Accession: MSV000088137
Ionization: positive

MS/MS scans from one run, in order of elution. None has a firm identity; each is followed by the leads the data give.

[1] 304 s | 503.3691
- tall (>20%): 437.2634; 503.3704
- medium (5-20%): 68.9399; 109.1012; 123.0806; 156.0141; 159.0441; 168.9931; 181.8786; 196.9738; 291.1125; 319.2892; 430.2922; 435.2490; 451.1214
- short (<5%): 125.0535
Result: By mass alone: 123.0806 C8H11O+, 109.1012 C8H13+. No formula scored well. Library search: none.

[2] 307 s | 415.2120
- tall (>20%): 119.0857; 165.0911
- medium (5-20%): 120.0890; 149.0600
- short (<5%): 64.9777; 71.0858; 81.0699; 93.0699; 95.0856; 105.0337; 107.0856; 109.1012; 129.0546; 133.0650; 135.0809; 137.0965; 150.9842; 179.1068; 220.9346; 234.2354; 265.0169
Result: Likely formula C24H30O6 ([M+H]+, ion C24H31O6+). Confidence 0.84.
Ranked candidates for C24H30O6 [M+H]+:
  Dimethyldibenzylidene sorbitol, Cc1ccc(C2OC3COC(c4ccc(C)c(C)c4)OC3C(C(O)CO)O2)cc1C (22%)
  Austinoneol, C=C1C2(C)CC3=C(C)C4(C=CC(=O)OC4(C)C)CCC3(C)C1(C(=O)OC)C(=O)C2O (9%)
  CC1(C)CCCC2(C)C1C(OC(=O)c1ccccc1)C=C(C=O)C2(O)C1OCCO1 (3%)
  CCc1ccc(C2OC3COC(c4ccc(CC)cc4)OC3C(C(O)CO)O2)cc1 (3%)
  something else (63%)
Peaks:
  165.0911 C10H13O2+
  149.0600 C9H9O2+
  135.0809 C9H11O+
  119.0857 C9H11+
  107.0856 C8H11+

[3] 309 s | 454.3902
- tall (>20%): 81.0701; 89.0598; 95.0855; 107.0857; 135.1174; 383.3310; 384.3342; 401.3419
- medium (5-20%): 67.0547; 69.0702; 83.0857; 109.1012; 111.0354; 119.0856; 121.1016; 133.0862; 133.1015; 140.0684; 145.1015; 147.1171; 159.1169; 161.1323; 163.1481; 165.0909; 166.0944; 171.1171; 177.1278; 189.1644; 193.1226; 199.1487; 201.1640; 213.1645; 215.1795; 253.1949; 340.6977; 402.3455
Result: Likely 5beta-cholestane-3alpha,7alpha,12alpha,26-tetrol, CC(CO)CCCC(C)C1CCC2C3C(O)CC4CC(O)CCC4(C)C3CC(O)C12C or a close isomer (C27H48O4, [M+NH4]+). Class: Steroids and steroid derivatives. Confidence 0.89.
Ranked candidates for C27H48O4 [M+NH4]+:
  5beta-cholestane-3alpha,7alpha,12alpha,26-tetrol, CC(CO)CCCC(C)C1CCC2C3C(O)CC4CC(O)CCC4(C)C3CC(O)C12C (40%)
  5beta-Cholestane-3alpha,7alpha,12alpha,23-tetrol, CC(C)CC(O)CC(C)C1CCC2C3C(O)CC4CC(O)CCC4(C)C3CC(O)C12C (5%)
  Cholestane-3,7,12,25-tetrol, CC(CCCC(C)(C)O)C1CCC2C3C(O)CC4CC(O)CCC4(C)C3CC(O)C12C (4%)
  5alpha-Cholestane-3alpha,7alpha,16alpha,26-tetrol, CC(CO)CCCC(C)C1C(O)CC2C3C(O)CC4CC(O)CCC4(C)C3CCC21C (4%)
  5beta-cholestane-3alpha,7alpha,12alpha,24-tetrol, CC(C)C(O)CCC(C)C1CCC2C3C(O)CC4CC(O)CCC4(C)C3CC(O)C12C (3%)
  something else (44%)
Peaks:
  401.3419 C27H45O2+ (loss of 2 H2O + NH3)
  383.3310 C27H43O+ (loss of H9NO3)
  215.1795 C16H23+
  213.1645 C16H21+
  201.1640 C15H21+
  199.1487 C15H19+
  193.1226 C12H17O2+
  189.1644 C14H21+
  177.1278 C12H17O+
  171.1171 C13H15+
  165.0909 C10H13O2+
  163.1481 C12H19+
  161.1323 C12H17+
  159.1169 C12H15+
  147.1171 C11H15+
  145.1015 C11H13+
  135.1174 C10H15+
  133.1015 C10H13+
  121.1016 C9H13+
  119.0856 C9H11+
  109.1012 C8H13+
  107.0857 C8H11+
  95.0855 C7H11+
  83.0857 C6H11+
  81.0701 C6H9+
  69.0702 C5H9+
  67.0547 C5H7+

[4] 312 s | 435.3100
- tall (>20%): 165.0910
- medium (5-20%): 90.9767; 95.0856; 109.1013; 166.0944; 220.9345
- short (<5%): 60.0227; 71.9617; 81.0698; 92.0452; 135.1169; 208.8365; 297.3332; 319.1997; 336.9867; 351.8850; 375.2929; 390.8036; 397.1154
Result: By mass alone: 109.1013 C8H13+, 95.0856 C7H11+. Tentative formulas, best first: C26H43O5+ 0.24. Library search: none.

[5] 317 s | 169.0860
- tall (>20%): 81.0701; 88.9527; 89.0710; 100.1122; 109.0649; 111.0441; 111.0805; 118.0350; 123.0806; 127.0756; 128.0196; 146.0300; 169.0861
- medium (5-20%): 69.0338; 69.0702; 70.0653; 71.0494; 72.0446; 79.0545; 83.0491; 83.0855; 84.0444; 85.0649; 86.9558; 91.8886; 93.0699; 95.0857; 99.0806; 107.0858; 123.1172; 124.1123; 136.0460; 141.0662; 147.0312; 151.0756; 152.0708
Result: Likely formula C9H12O3 ([M+H]+, ion C9H13O3+). Confidence 0.83.
Ranked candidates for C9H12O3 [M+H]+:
  3,5-dimethyl-5-(2-oxopropyl)furan-2-one, CC(=O)CC1(C)C=C(C)C(=O)O1 (19%)
  3-methyl-2-(3-oxobutyl)-2H-furan-5-one, CC(=O)CCC1OC(=O)C=C1C (8%)
  CC(=O)CCC1=C(C)COC1=O (in silico) (7%)
  CC(=O)CC1OC(=O)C(C)=C1C (in silico) (3%)
  something else (63%)
Peaks:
  169.0861 precursor
  151.0756 C9H11O2+ (loss of H2O)
  127.0756 C7H11O2+ (loss of C2H2O)
  123.0806 C8H11O+ (loss of CH2O2)
  111.0805 C7H11O+ (loss of C2H2O2)
  111.0441 C6H7O2+ (loss of C3H6O)
  109.0649 C7H9O+ (loss of C2H4O2)
  107.0858 C8H11+ (loss of CH2O3)
  99.0806 C6H11O+ (loss of C3H2O2)
  95.0857 C7H11+ (loss of C2H2O3)
  93.0699 C7H9+ (loss of C2H4O3)
  85.0649 C5H9O+ (loss of C4H4O2)
  83.0855 C6H11+ (loss of C3H2O3)
  83.0491 C5H7O+ (loss of C4H6O2)
  81.0701 C6H9+ (loss of C3H4O3)
  79.0545 C6H7+ (loss of C3H6O3)
  71.0494 C4H7O+ (loss of C5H6O2)
  69.0702 C5H9+ (loss of C4H4O3)
  69.0338 C4H5O+ (loss of C5H8O2)

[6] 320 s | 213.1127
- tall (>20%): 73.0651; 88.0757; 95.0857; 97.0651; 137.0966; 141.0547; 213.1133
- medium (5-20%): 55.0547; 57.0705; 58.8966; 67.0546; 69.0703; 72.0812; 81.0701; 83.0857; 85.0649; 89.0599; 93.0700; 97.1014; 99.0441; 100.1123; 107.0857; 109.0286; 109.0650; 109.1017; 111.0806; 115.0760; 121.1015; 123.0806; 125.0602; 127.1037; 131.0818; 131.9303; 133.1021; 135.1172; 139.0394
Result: Best ion formula, uncertain: C11H17O4+. Confidence 0.72.
Peaks:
  213.1133 precursor
  141.0547 C7H9O3+ (loss of C4H8O)
  139.0394 C7H7O3+ (loss of C4H10O)
  137.0966 C9H13O+ (loss of C2H4O3)
  135.1172 C10H15+ (loss of CH2O4)
  133.1021 C10H13+ (loss of CH4O4)
  125.0602 C7H9O2+ (loss of C4H8O2)
  123.0806 C8H11O+ (loss of C3H6O3)
  121.1015 C9H13+ (loss of C2H4O4)
  115.0760 C6H11O2+ (loss of C5H6O2)
  111.0806 C7H11O+ (loss of C4H6O3)
  109.1017 C8H13+ (loss of C3H4O4)
  109.0650 C7H9O+ (loss of C4H8O3)
  109.0286 C6H5O2+ (loss of C5H12O2)
  107.0857 C8H11+ (loss of C3H6O4)
  99.0441 C5H7O2+ (loss of C6H10O2)
  97.1014 C7H13+ (loss of C4H4O4)
  97.0651 C6H9O+ (loss of C5H8O3)
  95.0857 C7H11+ (loss of C4H6O4)
  93.0700 C7H9+ (loss of C4H8O4)
  89.0599 C4H9O2+ (loss of C7H8O2)
  85.0649 C5H9O+ (loss of C6H8O3)
  83.0857 C6H11+ (loss of C5H6O4)
  81.0701 C6H9+ (loss of C5H8O4)
  73.0651 C4H9O+ (loss of C7H8O3)
  69.0703 C5H9+ (loss of C6H8O4)
  67.0546 C5H7+ (loss of C6H10O4)
  57.0705 C4H9+ (loss of C7H8O4)
  55.0547 C4H7+ (loss of C7H10O4)

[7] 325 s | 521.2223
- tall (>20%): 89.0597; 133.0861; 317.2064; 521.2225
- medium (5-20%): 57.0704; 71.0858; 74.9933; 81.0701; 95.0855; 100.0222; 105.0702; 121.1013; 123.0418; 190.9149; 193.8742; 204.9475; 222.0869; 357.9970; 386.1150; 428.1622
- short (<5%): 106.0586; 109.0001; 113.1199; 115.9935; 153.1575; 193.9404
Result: By mass alone: 133.0861 C6H13O3+, 121.1013 C9H13+, 105.0702 C8H9+, 95.0855 C7H11+, 89.0597 C4H9O2+, 81.0701 C6H9+, 71.0858 C5H11+, 57.0704 C4H9+. Commonly read as 133.0861 (polyethylene glycol unit), 89.0597 (polyethylene glycol unit), though other structures fit. No formula scored well. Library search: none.

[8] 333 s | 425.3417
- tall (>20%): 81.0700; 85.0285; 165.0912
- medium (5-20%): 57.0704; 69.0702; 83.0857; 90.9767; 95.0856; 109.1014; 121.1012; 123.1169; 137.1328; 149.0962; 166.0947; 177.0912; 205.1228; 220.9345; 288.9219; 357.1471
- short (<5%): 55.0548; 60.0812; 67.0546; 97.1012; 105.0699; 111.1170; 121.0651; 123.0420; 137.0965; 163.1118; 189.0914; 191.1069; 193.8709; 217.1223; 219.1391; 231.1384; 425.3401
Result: Likely formula C29H44O2 ([M+H]+, ion C29H45O2+). Confidence 0.80.
Ranked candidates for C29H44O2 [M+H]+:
  alpha-Tocotrienol, CC(C)=CCCC(C)=CCCC(C)=CCCC1(C)CCc2c(C)c(O)c(C)c(C)c2O1 (43%)
  C=C(CCC=C(C)CCC=C(C)CCC=C(C)C)CCc1c(C)c(O)c(C)c(C)c1O (9%)
  C=CC(=C(C)CCC=C(C)CCCC(C)C)C1(C)CCc2c(C)c(O)c(C)c(C)c2O1 (3%)
  something else (45%)
Peaks:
  425.3401 precursor
  217.1223 C14H17O2+
  205.1228 C13H17O2+
  191.1069 C12H15O2+
  177.0912 C11H13O2+
  165.0912 C10H13O2+
  149.0962 C10H13O+
  137.1328 C10H17+
  123.1169 C9H15+
  121.1012 C9H13+
  109.1014 C8H13+
  97.1012 C7H13+
  95.0856 C7H11+
  85.0285 C4H5O2+
  83.0857 C6H11+
  81.0700 C6H9+
  69.0702 C5H9+
  67.0546 C5H7+
  57.0704 C4H9+

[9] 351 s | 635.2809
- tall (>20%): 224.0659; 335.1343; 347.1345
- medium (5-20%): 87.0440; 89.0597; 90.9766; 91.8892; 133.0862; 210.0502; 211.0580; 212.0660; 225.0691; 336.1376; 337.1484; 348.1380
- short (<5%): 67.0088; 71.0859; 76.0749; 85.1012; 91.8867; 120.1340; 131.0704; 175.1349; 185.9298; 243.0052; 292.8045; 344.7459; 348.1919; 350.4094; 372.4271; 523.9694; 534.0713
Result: By mass alone: 133.0862 C6H13O3+, 89.0597 C4H9O2+, 87.0440 C4H7O2+. No formula scored well. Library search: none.

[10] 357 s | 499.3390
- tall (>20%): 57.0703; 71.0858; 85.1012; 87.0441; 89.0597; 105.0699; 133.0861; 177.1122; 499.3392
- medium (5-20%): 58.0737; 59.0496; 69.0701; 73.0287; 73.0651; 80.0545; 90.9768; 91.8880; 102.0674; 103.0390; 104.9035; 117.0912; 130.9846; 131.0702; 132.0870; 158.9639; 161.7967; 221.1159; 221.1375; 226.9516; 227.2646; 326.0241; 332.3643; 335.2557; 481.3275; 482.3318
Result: Likely formula C29H48O5 ([M+Na]+, ion C29H48NaO5+). Another ion of the same compound would help confirm this. Confidence 0.73.
Peaks:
  499.3392 precursor
  481.3275 C29H46NaO4+ (loss of H2O)
  335.2557 C19H36NaO3+ (loss of C10H12O2)
  221.1159 C11H18NaO3+
  131.0702 C6H11O3+
  117.0912 C6H13O2+
  105.0699 C8H9+
  103.0390 C4H7O3+
  87.0441 C4H7O2+
  85.1012 C6H13+
  73.0651 C4H9O+
  73.0287 C3H5O2+
  71.0858 C5H11+
  69.0701 C5H9+
  59.0496 C3H7O+
  57.0703 C4H9+

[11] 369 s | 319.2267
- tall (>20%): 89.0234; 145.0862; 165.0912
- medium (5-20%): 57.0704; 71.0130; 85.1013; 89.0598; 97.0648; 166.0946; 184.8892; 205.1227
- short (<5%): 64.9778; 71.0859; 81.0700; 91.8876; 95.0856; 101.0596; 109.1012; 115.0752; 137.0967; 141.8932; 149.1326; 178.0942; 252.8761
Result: Likely formula C20H30O3 ([M+H]+, ion C20H31O3+). Confidence 0.87.
Ranked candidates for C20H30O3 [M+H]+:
  CC(=O)C(C)CCCC1(C)CCc2c(C)c(O)c(C)c(C)c2O1 (10%)
  Cc1c(C)c2c(c(C)c1O)CC(C)C(C)(C1CC(C)CCO1)O2 (6%)
  something else (84%)
Peaks:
  205.1227 C13H17O2+ (loss of C7H14O)
  165.0912 C10H13O2+ (loss of C10H18O)
  145.0862 C7H13O3+ (loss of C13H18)
  97.0648 C6H9O+
  89.0234 C3H5O3+
  85.1013 C6H13+
  71.0130 C3H3O2+
  57.0704 C4H9+

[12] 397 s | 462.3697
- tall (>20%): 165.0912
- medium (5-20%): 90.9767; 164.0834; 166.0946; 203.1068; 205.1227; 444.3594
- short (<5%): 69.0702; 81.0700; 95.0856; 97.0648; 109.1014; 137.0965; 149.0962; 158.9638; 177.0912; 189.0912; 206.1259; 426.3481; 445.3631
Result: Neutral losses: H2O to 444.3594. Tentative formulas, best first: C27H48N3O3+ 0.84; C25H53NO4P+ 0.16. Top candidate: [M+H]+ of C27H47N3O3. Assuming C27H48N3O3+: assigned ions: 444.3594 C27H46N3O2+, 205.1227 C13H17O2+, 203.1068 C13H15O2+, 165.0912 C10H13O2+. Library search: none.

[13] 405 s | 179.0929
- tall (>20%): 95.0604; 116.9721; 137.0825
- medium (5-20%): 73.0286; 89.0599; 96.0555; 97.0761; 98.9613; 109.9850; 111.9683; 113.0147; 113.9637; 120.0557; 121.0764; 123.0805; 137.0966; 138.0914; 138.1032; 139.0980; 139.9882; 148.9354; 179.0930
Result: Best ion formula, uncertain: C8H11N4O+. Confidence 0.79.
Peaks:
  179.0930 precursor
  137.0825 C6H9N4+ (loss of C2H2O)
  121.0764 C7H9N2+ (loss of CH2N2O)
  120.0557 C6H6N3+ (loss of C2H5NO)
  97.0761 C5H9N2+ (loss of C3H2N2O)
  96.0555 C4H6N3+ (loss of C4H5NO)
  95.0604 C5H7N2+ (loss of C3H4N2O)

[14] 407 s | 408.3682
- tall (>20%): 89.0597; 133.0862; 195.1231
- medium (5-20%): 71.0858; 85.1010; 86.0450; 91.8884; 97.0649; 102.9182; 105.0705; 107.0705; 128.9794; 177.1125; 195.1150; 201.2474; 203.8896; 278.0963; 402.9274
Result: Likely formula C22H46O5 ([M+NH4]+, ion C22H50NO5+). Class: Organooxygen compounds. Confidence 0.81.
Ranked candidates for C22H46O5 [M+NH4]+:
  2-[2-[2-(2-tetradecoxyethoxy)ethoxy]ethoxy]ethanol, CCCCCCCCCCCCCCOCCOCCOCCOCCO (30%)
  CCCCCCCCCCCCC(C)OCCOCCOCCOCCO (in silico) (3%)
  something else (67%)
Peaks:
  195.1231 C8H19O5+
  107.0705 C4H11O3+
  105.0705 C8H9+
  97.0649 C6H9O+
  85.1010 C6H13+
  71.0858 C5H11+

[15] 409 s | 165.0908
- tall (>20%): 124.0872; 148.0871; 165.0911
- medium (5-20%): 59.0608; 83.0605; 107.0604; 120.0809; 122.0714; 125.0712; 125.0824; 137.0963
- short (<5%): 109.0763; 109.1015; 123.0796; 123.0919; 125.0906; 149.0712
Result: By mass alone: 148.0871 C8H10N3+, 137.0963 C9H13O+, 125.0712 C6H9N2O+, 124.0872 C6H10N3+, 122.0714 C6H8N3+, 120.0809 C8H10N+, 107.0604 C6H7N2+, 59.0608 C2H7N2+. No formula scored well. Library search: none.

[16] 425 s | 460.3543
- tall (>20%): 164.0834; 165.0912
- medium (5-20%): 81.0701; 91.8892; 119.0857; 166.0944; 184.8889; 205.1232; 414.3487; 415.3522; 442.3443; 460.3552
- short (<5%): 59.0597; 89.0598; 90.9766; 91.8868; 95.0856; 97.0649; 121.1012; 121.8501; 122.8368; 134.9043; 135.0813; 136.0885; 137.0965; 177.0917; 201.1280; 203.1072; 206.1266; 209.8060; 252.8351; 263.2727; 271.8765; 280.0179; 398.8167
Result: Neutral losses: CH2O2 to 414.3487. Tentative formulas, best first: C27H46N3O3+ 0.70; C25H51NO4P+ 0.30. Top candidate: [M+H]+ of C27H45N3O3. Assuming C27H46N3O3+: assigned ions: 442.3443 C27H44N3O2+, 414.3487 C26H44N3O+, 205.1232 C13H17O2+, 165.0912 C10H13O2+, 137.0965 C9H13O+, 119.0857 C9H11+, 95.0856 C7H11+, 81.0701 C6H9+. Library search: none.

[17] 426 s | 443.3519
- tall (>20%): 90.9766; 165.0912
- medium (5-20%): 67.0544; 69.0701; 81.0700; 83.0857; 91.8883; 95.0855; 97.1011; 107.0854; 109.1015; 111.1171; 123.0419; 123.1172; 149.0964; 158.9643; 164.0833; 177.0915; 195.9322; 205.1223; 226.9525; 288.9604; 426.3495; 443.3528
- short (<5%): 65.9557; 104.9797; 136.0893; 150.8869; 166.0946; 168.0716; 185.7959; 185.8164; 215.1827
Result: Likely formula C29H46O3 ([M+H]+, ion C29H47O3+). Class: Prenol lipids. Confidence 0.84.
Peaks:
  443.3528 precursor
  426.3495 C29H46O2+•
  205.1223 C13H17O2+
  177.0915 C11H13O2+
  165.0912 C10H13O2+
  149.0964 C10H13O+
  123.1172 C9H15+
  111.1171 C8H15+
  109.1015 C8H13+
  107.0854 C8H11+
  97.1011 C7H13+
  95.0855 C7H11+
  83.0857 C6H11+
  81.0700 C6H9+
  69.0701 C5H9+
  67.0544 C5H7+
